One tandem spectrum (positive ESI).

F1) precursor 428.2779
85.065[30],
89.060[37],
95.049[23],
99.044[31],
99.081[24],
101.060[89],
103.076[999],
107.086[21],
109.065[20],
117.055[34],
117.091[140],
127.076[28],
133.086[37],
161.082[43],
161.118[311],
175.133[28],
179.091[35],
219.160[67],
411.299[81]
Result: Tentative formulas, best first: C19H43NO7P+ (score 0.69, explains 94%). Top candidate: [M+H]+ of C19H42NO7P. Assuming C19H43NO7P+: main product ions: 219.160 C11H23O4+, 161.118 C8H17O3+, 161.082 C7H13O4+, 117.091 C6H13O2+, 103.076 C5H11O2+, 101.060 C5H9O2+. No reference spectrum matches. It comes off at 223 s.

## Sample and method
Source given for the study: Homo sapiens
MS platform: Q Exactive
Sample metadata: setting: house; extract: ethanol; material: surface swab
Project: Homechem LCMS data
Keywords: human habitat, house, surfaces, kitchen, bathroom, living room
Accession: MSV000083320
